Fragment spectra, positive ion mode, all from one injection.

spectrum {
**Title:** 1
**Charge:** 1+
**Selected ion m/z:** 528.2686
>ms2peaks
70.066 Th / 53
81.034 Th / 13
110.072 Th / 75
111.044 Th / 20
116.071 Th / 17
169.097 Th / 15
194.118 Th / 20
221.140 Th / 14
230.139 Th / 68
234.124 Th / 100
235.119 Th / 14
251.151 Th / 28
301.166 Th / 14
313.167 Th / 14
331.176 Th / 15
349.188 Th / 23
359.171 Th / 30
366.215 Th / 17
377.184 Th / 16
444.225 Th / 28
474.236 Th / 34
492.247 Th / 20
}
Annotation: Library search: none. No formula scored well. By mass alone: 169.097 C8H13N2O2+, 116.071 C5H10NO2+, 111.044 C6H7O2+, 110.072 C5H8N3+. Possible markers: 110.072 (histidine immonium). Retention 247 s.

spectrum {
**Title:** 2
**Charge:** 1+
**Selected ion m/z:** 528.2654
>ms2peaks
70.066 Th / 47 [C4H8N+]
110.072 Th / 69 [C5H8N3+]
111.045 Th / 19 [C6H7O2+]
116.071 Th / 15 [C5H10NO2+]
166.062 Th / 16 [C7H8N3O2+]
169.134 Th / 11 [C9H17N2O+]
194.118 Th / 15 [C11H16NO2+]
221.141 Th / 15 [C13H19NO2+•]
230.139 Th / 53 [C11H20NO4+]
234.124 Th / 100 [C12H16N3O2+]
235.119 Th / 16
248.149 Th / 15 [C11H22NO5+]
251.151 Th / 23 [C12H19N4O2+]
301.165 Th / 15
329.160 Th / 12 [C16H25O7+]
349.188 Th / 21 [C17H25N4O4+]
359.171 Th / 28 [C17H27O8+]
366.215 Th / 16 [C17H28N5O4+]
377.182 Th / 16
444.226 Th / 30 [C22H30N5O5+ (loss of CH8O4)]
474.236 Th / 32 [C23H32N5O6+ (loss of 3 H2O)]
492.244 Th / 16
}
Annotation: Likely formula C23H37N5O9 ([M+H]+, ion C23H38N5O9+). Estimated probability 0.78. Retention 248 s.
Structure candidates for C23H37N5O9 [M+H]+, most likely first: CC(C)CC(NCC(=O)C(O)C(O)C(O)CO)C(=O)NC(Cc1cnc[nH]1)C(=O)N1CCCC1C(=O)O (in silico): 17%; CCC(C)C(NCC(=O)C(O)C(O)C(O)CO)C(=O)NC(Cc1cnc[nH]1)C(=O)N1CCCC1C(=O)O (in silico): 3%; other: 80%

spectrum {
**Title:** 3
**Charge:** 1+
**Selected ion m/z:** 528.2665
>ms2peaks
70.066 Th / 45 [C4H8N+]
81.034 Th / 15 [C5H5O+]
86.097 Th / 13 [C5H12N+]
110.072 Th / 75 [C5H8N3+]
111.044 Th / 19 [C6H7O2+]
116.071 Th / 16 [C5H10NO2+]
190.134 Th / 13 [C11H16N3+]
194.118 Th / 18 [C11H16NO2+]
221.140 Th / 17 [C11H17N4O+]
230.139 Th / 56 [C11H20NO4+]
234.124 Th / 100 [C12H16N3O2+]
235.119 Th / 19
251.150 Th / 31
301.166 Th / 14
329.160 Th / 15 [C16H25O7+]
331.177 Th / 15
349.186 Th / 22 [C16H29O8+]
359.172 Th / 30 [C17H27O8+]
366.213 Th / 15
444.225 Th / 31
474.235 Th / 42 [C23H32N5O6+ (loss of 3 H2O)]
492.243 Th / 20
}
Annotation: Likely formula C23H37N5O9 ([M+H]+, ion C23H38N5O9+). Estimated probability 0.78. Retention 249 s.
Structure candidates for C23H37N5O9 [M+H]+, most likely first: CC(C)CC(NCC(=O)C(O)C(O)C(O)CO)C(=O)NC(Cc1cnc[nH]1)C(=O)N1CCCC1C(=O)O (in silico): 17%; CCC(C)C(NCC(=O)C(O)C(O)C(O)CO)C(=O)NC(Cc1cnc[nH]1)C(=O)N1CCCC1C(=O)O (in silico): 3%; other: 80%

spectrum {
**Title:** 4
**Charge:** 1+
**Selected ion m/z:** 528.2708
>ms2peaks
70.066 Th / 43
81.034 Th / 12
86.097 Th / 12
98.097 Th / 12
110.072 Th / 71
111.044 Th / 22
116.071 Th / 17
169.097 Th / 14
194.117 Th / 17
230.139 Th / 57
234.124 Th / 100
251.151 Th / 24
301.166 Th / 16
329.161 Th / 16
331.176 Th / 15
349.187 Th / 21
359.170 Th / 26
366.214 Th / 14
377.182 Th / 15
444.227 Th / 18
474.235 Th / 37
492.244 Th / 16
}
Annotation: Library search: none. No formula scored well. By mass alone: 169.097 C8H13N2O2+, 116.071 C5H10NO2+, 111.044 C6H7O2+, 110.072 C5H8N3+, 98.097 C6H12N+, 81.034 C5H5O+. Possible markers: 110.072 (histidine immonium). Retention 250 s.

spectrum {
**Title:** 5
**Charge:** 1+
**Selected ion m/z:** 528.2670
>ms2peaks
70.066 Th / 45 [C4H8N+]
84.081 Th / 15 [C5H10N+]
110.072 Th / 71 [C5H8N3+]
111.044 Th / 14 [C6H7O2+]
116.071 Th / 15 [C5H10NO2+]
141.102 Th / 15 [C7H13N2O+]
166.061 Th / 16 [C7H8N3O2+]
169.097 Th / 16 [C8H13N2O2+]
194.118 Th / 15 [C11H16NO2+]
221.140 Th / 14 [C11H17N4O+]
230.139 Th / 64 [C11H20NO4+]
234.124 Th / 100 [C12H16N3O2+]
235.119 Th / 13
251.149 Th / 25 [C11H23O6+]
301.167 Th / 17 [C16H21N4O2+]
349.186 Th / 19 [C16H29O8+]
359.171 Th / 26 [C17H27O8+]
366.213 Th / 12
377.183 Th / 17 [C18H25N4O5+]
444.224 Th / 29
474.235 Th / 30 [C23H32N5O6+ (loss of 3 H2O)]
492.244 Th / 18
}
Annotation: Likely formula C23H37N5O9 ([M+H]+, ion C23H38N5O9+). Estimated probability 0.78. Retention 251 s.
Structure candidates for C23H37N5O9 [M+H]+, most likely first: CC(C)CC(NCC(=O)C(O)C(O)C(O)CO)C(=O)NC(Cc1cnc[nH]1)C(=O)N1CCCC1C(=O)O (in silico): 17%; CCC(C)C(NCC(=O)C(O)C(O)C(O)CO)C(=O)NC(Cc1cnc[nH]1)C(=O)N1CCCC1C(=O)O (in silico): 3%; other: 80%

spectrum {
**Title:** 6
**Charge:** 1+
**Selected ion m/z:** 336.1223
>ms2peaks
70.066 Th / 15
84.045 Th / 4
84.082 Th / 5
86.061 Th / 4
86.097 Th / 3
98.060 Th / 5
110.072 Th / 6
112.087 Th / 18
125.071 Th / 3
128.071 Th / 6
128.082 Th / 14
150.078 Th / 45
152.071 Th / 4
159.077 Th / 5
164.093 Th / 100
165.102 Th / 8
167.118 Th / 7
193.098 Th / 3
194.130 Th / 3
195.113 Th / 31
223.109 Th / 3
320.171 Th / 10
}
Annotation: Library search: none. No formula scored well. By mass alone: 167.118 C9H15N2O+, 165.102 C9H13N2O+, 164.093 C7H10N5+, 159.077 C6H11N2O3+, 150.078 C6H8N5+, 128.082 C5H10N3O+, 128.071 C6H10NO2+, 112.087 C5H10N3+, 110.072 C5H8N3+, 98.060 C5H8NO+. Retention 251 s.

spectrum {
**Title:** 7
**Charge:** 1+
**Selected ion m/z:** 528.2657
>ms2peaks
70.066 Th / 56 [C4H8N+]
110.072 Th / 71 [C5H8N3+]
111.044 Th / 15 [C6H7O2+]
166.061 Th / 16 [C7H8N3O2+]
169.097 Th / 17 [C8H13N2O2+]
190.135 Th / 14 [C11H16N3+]
194.118 Th / 18 [C11H16NO2+]
221.140 Th / 17
230.139 Th / 62 [C11H20NO4+]
234.124 Th / 100 [C12H16N3O2+]
235.119 Th / 16
251.150 Th / 25
301.167 Th / 18 [C16H21N4O2+]
329.162 Th / 17 [C19H23NO4+•]
331.177 Th / 16
349.187 Th / 19
359.171 Th / 33 [C17H27O8+]
366.214 Th / 17 [C17H28N5O4+]
444.226 Th / 31 [C22H30N5O5+ (loss of CH8O4)]
474.237 Th / 39 [C23H32N5O6+ (loss of 3 H2O)]
492.249 Th / 25
510.255 Th / 18
}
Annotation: Likely formula C23H37N5O9 ([M+H]+, ion C23H38N5O9+). Estimated probability 0.78. Retention 253 s.
Structure candidates for C23H37N5O9 [M+H]+, most likely first: CC(C)CC(NCC(=O)C(O)C(O)C(O)CO)C(=O)NC(Cc1cnc[nH]1)C(=O)N1CCCC1C(=O)O (in silico): 17%; CCC(C)C(NCC(=O)C(O)C(O)C(O)CO)C(=O)NC(Cc1cnc[nH]1)C(=O)N1CCCC1C(=O)O (in silico): 3%; other: 80%

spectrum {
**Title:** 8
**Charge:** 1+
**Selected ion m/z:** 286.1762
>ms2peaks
70.066 Th / 72 [C4H8N+]
72.081 Th / 4 [C4H10N+]
84.081 Th / 7 [C5H10N+]
86.097 Th / 23 [C5H12N+]
98.061 Th / 2
112.076 Th / 3
116.071 Th / 7 [C5H10NO2+]
126.092 Th / 3
140.071 Th / 2
143.118 Th / 3
173.092 Th / 100 [C7H13N2O3+]
183.149 Th / 4 [C10H19N2O+]
187.108 Th / 3
211.144 Th / 7 [C11H19N2O2+ (loss of C2H5NO2)]
286.176 Th / 16 [C13H24N3O4+ precursor]
}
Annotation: [M+H]+ of C13H23N3O4; a weak lead is Ile-Pro-Gly, CCC(C)C(N)C(=O)N1CCCC1C(=O)NCC(=O)O or something close to it. Class: Carboxylic acids and derivatives. Estimated probability 0.51. Retention 253 s.
Structure candidates for C13H23N3O4 [M+H]+, most likely first: Leu-Pro-Gly, CC(C)CC(N)C(=O)N1CCCC1C(=O)NCC(=O)O: 30%; Ile-Pro-Gly, CCC(C)C(N)C(=O)N1CCCC1C(=O)NCC(=O)O: 10%; other: 60%

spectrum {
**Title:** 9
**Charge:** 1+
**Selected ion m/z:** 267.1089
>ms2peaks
70.066 Th / 47 [C4H8N+]
84.081 Th / 4
97.040 Th / 3
102.038 Th / 3
110.072 Th / 3
115.087 Th / 4
137.107 Th / 3
146.063 Th / 3
148.043 Th / 5
151.087 Th / 4 [C8H11N2O+]
154.061 Th / 5 [C6H8N3O2+]
178.097 Th / 8 [C9H12N3O+ (loss of C2H3NO3)]
179.082 Th / 100 [C9H11N2O2+ (loss of C2H4N2O2)]
180.063 Th / 15
190.053 Th / 10
196.108 Th / 3
203.079 Th / 4
206.092 Th / 5 [C10H12N3O2+ (loss of CH3NO2)]
207.076 Th / 9 [C10H11N2O3+ (loss of CH4N2O)]
239.100 Th / 19
249.099 Th / 12 [C11H13N4O3+ (loss of H2O)]
267.106 Th / 21
}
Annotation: Likely formula C11H14N4O4 ([M+H]+, ion C11H15N4O4+). Estimated probability 0.90. Retention 260 s.

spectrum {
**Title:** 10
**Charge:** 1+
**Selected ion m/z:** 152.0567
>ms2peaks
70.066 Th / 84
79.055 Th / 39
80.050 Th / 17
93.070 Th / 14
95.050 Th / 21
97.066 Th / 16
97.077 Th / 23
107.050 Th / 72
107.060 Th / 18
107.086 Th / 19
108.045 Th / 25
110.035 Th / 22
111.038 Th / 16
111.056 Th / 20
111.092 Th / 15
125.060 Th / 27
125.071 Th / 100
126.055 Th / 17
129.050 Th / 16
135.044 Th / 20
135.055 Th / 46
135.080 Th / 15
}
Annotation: Ion formula probably C5H6N5O+. Much of the strong signal is not assigned to this ion. Retention 263 s.

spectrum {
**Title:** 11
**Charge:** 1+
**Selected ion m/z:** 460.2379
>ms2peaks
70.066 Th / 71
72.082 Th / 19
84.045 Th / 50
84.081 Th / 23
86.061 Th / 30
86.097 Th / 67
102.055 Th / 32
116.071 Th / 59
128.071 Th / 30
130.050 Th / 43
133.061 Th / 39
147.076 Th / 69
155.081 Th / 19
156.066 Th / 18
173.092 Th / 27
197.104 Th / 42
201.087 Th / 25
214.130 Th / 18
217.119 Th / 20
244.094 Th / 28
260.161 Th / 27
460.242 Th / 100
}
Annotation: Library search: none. No formula scored well. By mass alone: 173.092 C7H13N2O3+, 156.066 C7H10NO3+, 155.081 C7H11N2O2+, 147.076 C5H11N2O3+, 130.050 C5H8NO3+, 128.071 C6H10NO2+, 116.071 C5H10NO2+, 102.055 C4H8NO2+, 86.097 C5H12N+, 86.061 C4H8NO+, 84.045 C4H6NO+. Possible markers: 86.097 (leucine or isoleucine immonium), 84.045 (glutamate or glutamine fragment). Retention 275 s.

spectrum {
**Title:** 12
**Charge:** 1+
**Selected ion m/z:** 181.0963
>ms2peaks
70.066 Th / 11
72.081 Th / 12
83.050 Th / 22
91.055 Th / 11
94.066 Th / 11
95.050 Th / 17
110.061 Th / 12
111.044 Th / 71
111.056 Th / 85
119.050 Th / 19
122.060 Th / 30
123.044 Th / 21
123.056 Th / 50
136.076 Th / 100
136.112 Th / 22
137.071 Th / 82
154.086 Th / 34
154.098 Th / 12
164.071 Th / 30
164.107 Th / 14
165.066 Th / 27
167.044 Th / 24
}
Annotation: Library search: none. No formula scored well. Mass differences fit NH3 to 164.071, HCN to 154.086, CH3NO to 136.076. By mass alone: 154.086 C8H12NO2+, 137.071 C7H9N2O+, 136.076 C8H10NO+, 123.056 C6H7N2O+, 123.044 C7H7O2+, 122.060 C7H8NO+, 111.056 C5H7N2O+, 111.044 C6H7O2+, 110.061 C6H8NO+, 95.050 C6H7O+, 94.066 C6H8N+, 91.055 C7H7+, 83.050 C5H7O+. Possible markers: 136.076 (tyrosine immonium). Retention 289 s.

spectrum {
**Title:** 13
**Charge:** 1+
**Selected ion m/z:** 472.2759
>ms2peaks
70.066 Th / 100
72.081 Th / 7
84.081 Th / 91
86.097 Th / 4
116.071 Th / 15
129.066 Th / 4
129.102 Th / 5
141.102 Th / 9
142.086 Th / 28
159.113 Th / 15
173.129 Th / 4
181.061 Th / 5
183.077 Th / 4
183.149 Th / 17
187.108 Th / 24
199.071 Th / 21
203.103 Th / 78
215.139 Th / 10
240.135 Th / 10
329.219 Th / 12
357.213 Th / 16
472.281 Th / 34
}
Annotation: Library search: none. No formula scored well. By mass alone: 159.113 C7H15N2O2+, 142.086 C7H12NO2+, 141.102 C7H13N2O+, 129.102 C6H13N2O+, 116.071 C5H10NO2+, 84.081 C5H10N+. Possible markers: 84.081 (lysine or pipecolate immonium). Retention 290 s.

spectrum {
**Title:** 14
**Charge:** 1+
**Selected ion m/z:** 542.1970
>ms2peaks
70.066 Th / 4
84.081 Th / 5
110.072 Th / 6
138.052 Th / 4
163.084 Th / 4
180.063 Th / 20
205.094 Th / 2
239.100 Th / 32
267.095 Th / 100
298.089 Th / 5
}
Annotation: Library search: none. No formula scored well. By mass alone: 110.072 C5H8N3+, 84.081 C5H10N+. Retention 293 s.

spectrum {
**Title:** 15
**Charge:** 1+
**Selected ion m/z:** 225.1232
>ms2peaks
70.066 Th / 93 [C4H8N+]
81.034 Th / 19 [C5H5O+]
84.045 Th / 34 [C4H6NO+]
84.081 Th / 18 [C5H10N+]
98.097 Th / 8 [C6H12N+]
110.061 Th / 8 [C6H8NO+]
112.076 Th / 9 [C6H10NO+]
125.071 Th / 28 [C6H9N2O+]
134.060 Th / 13 [C8H8NO+ (loss of C3H9NO2)]
135.064 Th / 14
152.071 Th / 24 [C8H10NO2+ (loss of C3H7NO)]
153.074 Th / 48
167.081 Th / 18 [C8H11N2O2+ (loss of C3H6O)]
180.066 Th / 12 [C9H10NO3+ (loss of C2H7N)]
180.085 Th / 12
180.102 Th / 11 [C10H14NO2+ (loss of CH3NO)]
180.114 Th / 8
180.138 Th / 20
181.097 Th / 57 [C9H13N2O2+ (loss of C2H4O)]
208.097 Th / 33 [C11H14NO3+ (loss of NH3)]
209.092 Th / 100 [C10H13N2O3+ (loss of CH4)]
209.128 Th / 53
}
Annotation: Likely formula C11H16N2O3 ([M+H]+, ion C11H17N2O3+). Estimated probability 0.84. Retention 294 s.

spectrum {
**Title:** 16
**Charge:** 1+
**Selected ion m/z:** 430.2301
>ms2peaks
70.066 Th / 100 [C4H8N+]
71.069 Th / 11
72.081 Th / 34 [C4H10N+]
84.045 Th / 13 [C4H6NO+]
84.081 Th / 16 [C5H10N+]
86.097 Th / 23 [C5H12N+]
102.055 Th / 6 [C4H8NO2+]
110.072 Th / 7 [C5H8N3+]
115.087 Th / 6 [C5H11N2O+]
116.071 Th / 13 [C5H10NO2+]
126.055 Th / 6 [C6H8NO2+]
129.102 Th / 10 [C6H13N2O+]
130.086 Th / 7 [C6H12NO2+]
138.055 Th / 6 [C7H8NO2+]
156.113 Th / 36 [C7H14N3O+]
175.119 Th / 12 [C6H15N4O2+]
186.124 Th / 8 [C8H16N3O2+]
215.139 Th / 15 [C10H19N2O3+]
216.142 Th / 19
217.082 Th / 6 [C8H13N2O5+]
217.118 Th / 28 [C9H17N2O4+]
218.122 Th / 18
}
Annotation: Likely formula C18H31N5O7 ([M+H]+, ion C18H32N5O7+). A better scan would help confirm this. Estimated probability 0.91. Retention 297 s.

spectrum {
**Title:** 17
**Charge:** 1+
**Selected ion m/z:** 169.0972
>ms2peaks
70.066 Th / 100 [C4H8N+ (loss of C4H5NO2)]
71.050 Th / 16 [C4H7O+ (loss of C4H6N2O)]
71.069 Th / 29
72.045 Th / 12 [C3H6NO+ (loss of C5H7NO)]
72.072 Th / 10
72.081 Th / 19 [C4H10N+ (loss of C4H3NO2)]
79.055 Th / 7 [C6H7+ (loss of C2H6N2O2)]
82.066 Th / 17 [C5H8N+ (loss of C3H5NO2)]
84.045 Th / 10 [C4H6NO+ (loss of C4H7NO)]
86.097 Th / 18 [C5H12N+ (loss of C3HNO2)]
97.040 Th / 6 [C4H5N2O+ (loss of C4H8O)]
97.065 Th / 7 [C6H9O+ (loss of C2H4N2O)]
100.076 Th / 23 [C5H10NO+ (loss of C3H3NO)]
111.044 Th / 6 [C6H7O2+ (loss of C2H6N2)]
112.076 Th / 35 [C6H10NO+ (loss of C2H3NO)]
113.071 Th / 7 [C5H9N2O+ (loss of C3H4O)]
114.055 Th / 15 [C5H8NO2+ (loss of C3H5N)]
115.039 Th / 9
125.023 Th / 9
125.071 Th / 56 [C6H9N2O+ (loss of C2H4O)]
129.102 Th / 13
153.065 Th / 34 [C7H9N2O2+ (loss of CH4)]
}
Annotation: Likely formula C8H12N2O2 ([M+H]+, ion C8H13N2O2+). Estimated probability 0.81. Retention 299 s.
Structure candidates for C8H12N2O2 [M+H]+, most likely first: N-prop-2-enoylpyrrolidine-2-carboxamide, C=CC(=O)NC(=O)C1CCCN1: 9%; Cyclo(-Ala-Pro), CC1N=C(O)C2CCCN2C1=O: 5%; other: 86%

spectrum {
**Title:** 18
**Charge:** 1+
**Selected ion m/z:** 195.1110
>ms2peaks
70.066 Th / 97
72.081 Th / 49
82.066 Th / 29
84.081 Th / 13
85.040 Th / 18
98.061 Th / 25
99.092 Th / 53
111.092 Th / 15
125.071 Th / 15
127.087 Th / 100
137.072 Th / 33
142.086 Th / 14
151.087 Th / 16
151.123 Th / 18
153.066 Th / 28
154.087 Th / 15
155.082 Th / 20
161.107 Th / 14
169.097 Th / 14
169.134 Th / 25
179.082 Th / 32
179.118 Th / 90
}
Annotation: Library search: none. No formula scored well. Mass differences fit CO2 to 151.123. By mass alone: 155.082 C7H11N2O2+, 153.066 C7H9N2O2+, 142.086 C7H12NO2+, 127.087 C6H11N2O+, 125.071 C6H9N2O+, 111.092 C6H11N2+, 99.092 C5H11N2+, 98.061 C5H8NO+, 84.081 C5H10N+, 82.066 C5H8N+. Retention 301 s.

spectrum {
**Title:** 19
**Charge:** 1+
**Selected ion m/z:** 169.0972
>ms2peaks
70.066 Th / 100 [C4H8N+ (loss of C4H5NO2)]
71.050 Th / 9 [C4H7O+ (loss of C4H6N2O)]
71.069 Th / 34
72.045 Th / 10 [C3H6NO+ (loss of C5H7NO)]
72.072 Th / 11
72.081 Th / 11 [C4H10N+ (loss of C4H3NO2)]
79.055 Th / 5 [C6H7+ (loss of C2H6N2O2)]
82.066 Th / 9 [C5H8N+ (loss of C3H5NO2)]
84.045 Th / 5 [C4H6NO+ (loss of C4H7NO)]
86.097 Th / 9 [C5H12N+ (loss of C3HNO2)]
97.040 Th / 4 [C4H5N2O+ (loss of C4H8O)]
97.065 Th / 4
98.061 Th / 4
100.076 Th / 15 [C5H10NO+ (loss of C3H3NO)]
107.086 Th / 4
112.076 Th / 23 [C6H10NO+ (loss of C2H3NO)]
114.055 Th / 9 [C5H8NO2+ (loss of C3H5N)]
115.040 Th / 6
125.024 Th / 4
125.071 Th / 29 [C6H9N2O+ (loss of C2H4O)]
129.102 Th / 13
153.065 Th / 11
}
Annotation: Likely formula C8H12N2O2 ([M+H]+, ion C8H13N2O2+). Estimated probability 0.81. Retention 302 s.
Structure candidates for C8H12N2O2 [M+H]+, most likely first: N-prop-2-enoylpyrrolidine-2-carboxamide, C=CC(=O)NC(=O)C1CCCN1: 9%; Cyclo(-Ala-Pro), CC1N=C(O)C2CCCN2C1=O: 5%; other: 86%

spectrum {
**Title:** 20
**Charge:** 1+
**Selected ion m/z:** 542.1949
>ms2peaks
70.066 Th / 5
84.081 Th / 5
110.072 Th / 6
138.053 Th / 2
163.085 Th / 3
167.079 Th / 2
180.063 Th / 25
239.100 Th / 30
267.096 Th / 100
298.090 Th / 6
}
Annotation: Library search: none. Tentative formulas, best first: C27H32N3O7S+ (78% of fragment height). By mass alone: 110.072 C5H8N3+. Retention 302 s.

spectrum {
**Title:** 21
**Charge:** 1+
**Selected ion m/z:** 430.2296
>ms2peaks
70.066 Th / 100 [C4H8N+]
71.069 Th / 15
72.082 Th / 20 [C4H10N+]
74.061 Th / 5 [C3H8NO+]
84.045 Th / 9 [C4H6NO+]
84.081 Th / 12 [C5H10N+]
86.097 Th / 23 [C5H12N+]
102.055 Th / 6 [C4H8NO2+]
115.087 Th / 5 [C5H11N2O+]
116.071 Th / 7 [C5H10NO2+]
126.055 Th / 4 [C6H8NO2+]
129.103 Th / 5 [C6H13N2O+]
156.113 Th / 30 [C7H14N3O+]
175.119 Th / 5 [C6H15N4O2+]
186.123 Th / 9 [C8H16N3O2+]
193.133 Th / 9 [C11H17N2O+]
215.139 Th / 18 [C10H19N2O3+]
216.143 Th / 11
217.119 Th / 39 [C9H17N2O4+]
218.122 Th / 26
396.187 Th / 6 [C17H26N5O6+ (loss of CH6O)]
413.214 Th / 6
}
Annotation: Likely formula C18H31N5O7 ([M+H]+, ion C18H32N5O7+). A better scan would help confirm this. Estimated probability 0.90. Retention 306 s.

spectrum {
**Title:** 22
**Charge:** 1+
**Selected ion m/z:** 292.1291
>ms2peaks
70.066 Th / 30 [C4H8N+]
72.081 Th / 51 [C4H10N+]
84.045 Th / 54 [C4H6NO+]
84.081 Th / 50 [C5H10N+]
85.048 Th / 15
105.070 Th / 27 [C8H9+]
107.050 Th / 60 [C7H7O+]
108.053 Th / 41
129.066 Th / 13 [C5H9N2O2+]
134.027 Th / 14
136.076 Th / 91 [C8H10NO+]
137.079 Th / 100
184.076 Th / 13 [C12H10NO+]
189.102 Th / 18 [C11H13N2O+]
201.102 Th / 34 [C12H13N2O+ (loss of C2H5NO3)]
202.086 Th / 19 [C12H12NO2+ (loss of C2H6N2O2)]
203.090 Th / 15
247.108 Th / 66 [C13H15N2O3+ (loss of CH3NO)]
248.111 Th / 63
257.128 Th / 16
275.141 Th / 19
276.106 Th / 85
}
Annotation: Likely formula C14H17N3O4 ([M+H]+, ion C14H18N3O4+). Estimated probability 0.85. Retention 306 s.
Structure candidates for C14H17N3O4 [M+H]+, most likely first: NC(=O)CCC1NC(=O)C(Cc2ccc(O)cc2)NC1=O (in silico): 10%; other: 90%

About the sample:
Species named by the depositors: Streptomyces
Instrument: Q Exactive
Extract: methanol
Medium: SY
Genotype: wild type
Dataset: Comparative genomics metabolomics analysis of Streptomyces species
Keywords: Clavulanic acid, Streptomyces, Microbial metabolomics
